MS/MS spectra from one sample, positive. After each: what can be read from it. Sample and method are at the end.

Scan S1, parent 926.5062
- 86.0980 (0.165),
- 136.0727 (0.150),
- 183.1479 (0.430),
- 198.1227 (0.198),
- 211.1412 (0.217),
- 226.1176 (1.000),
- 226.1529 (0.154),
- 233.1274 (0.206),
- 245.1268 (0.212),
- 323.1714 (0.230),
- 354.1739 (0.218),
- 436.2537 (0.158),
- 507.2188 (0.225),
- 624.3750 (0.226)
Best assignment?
Tentative composition C47H76NO17+. A better scan would help confirm this. Retention time: 298 s.

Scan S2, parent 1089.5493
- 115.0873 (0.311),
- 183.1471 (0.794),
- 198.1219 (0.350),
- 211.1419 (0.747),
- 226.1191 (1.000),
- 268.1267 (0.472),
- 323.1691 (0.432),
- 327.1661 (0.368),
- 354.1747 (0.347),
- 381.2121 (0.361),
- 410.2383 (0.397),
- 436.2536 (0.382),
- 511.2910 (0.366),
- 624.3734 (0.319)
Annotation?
Small ions: 115.0873 C5H11N2O+. Retention time: 320 s.

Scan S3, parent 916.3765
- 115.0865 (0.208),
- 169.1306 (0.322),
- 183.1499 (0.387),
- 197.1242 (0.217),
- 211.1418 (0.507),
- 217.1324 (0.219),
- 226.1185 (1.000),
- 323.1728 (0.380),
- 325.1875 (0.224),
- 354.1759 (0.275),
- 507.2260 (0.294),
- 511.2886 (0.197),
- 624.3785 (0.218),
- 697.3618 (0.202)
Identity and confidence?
Small ions: 115.0865 C5H11N2O+. Retention time: 325 s.

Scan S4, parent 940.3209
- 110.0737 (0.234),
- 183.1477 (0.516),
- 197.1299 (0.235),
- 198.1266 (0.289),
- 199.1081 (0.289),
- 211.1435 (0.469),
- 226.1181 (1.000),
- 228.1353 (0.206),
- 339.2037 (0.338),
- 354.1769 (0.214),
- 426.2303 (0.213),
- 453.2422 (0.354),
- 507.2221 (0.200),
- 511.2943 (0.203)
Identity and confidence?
Unassigned. Retention time: 307 s.

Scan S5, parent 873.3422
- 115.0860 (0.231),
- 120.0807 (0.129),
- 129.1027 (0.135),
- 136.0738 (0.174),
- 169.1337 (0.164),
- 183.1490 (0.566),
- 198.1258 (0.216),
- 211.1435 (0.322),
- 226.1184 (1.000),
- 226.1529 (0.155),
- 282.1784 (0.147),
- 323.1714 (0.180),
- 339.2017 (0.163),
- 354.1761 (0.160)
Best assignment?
Small ions: 169.1337 C9H17N2O+, 129.1027 C6H13N2O+, 120.0807 C8H10N+, 115.0860 C5H11N2O+. Retention time: 304 s.

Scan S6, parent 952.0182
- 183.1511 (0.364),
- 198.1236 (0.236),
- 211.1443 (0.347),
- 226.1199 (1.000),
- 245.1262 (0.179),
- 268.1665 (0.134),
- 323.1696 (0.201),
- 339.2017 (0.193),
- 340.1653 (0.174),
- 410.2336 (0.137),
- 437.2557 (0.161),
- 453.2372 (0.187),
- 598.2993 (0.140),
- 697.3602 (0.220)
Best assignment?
Unassigned. Retention time: 299 s.

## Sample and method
Organism: Homo sapiens
MS platform: maXis
Clinical group: healthy
Extract: methanol-water (4:1)
Material: breast milk
Method: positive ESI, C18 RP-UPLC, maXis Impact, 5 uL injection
Keywords: breast milk, GNPS, SEED CMI
Repository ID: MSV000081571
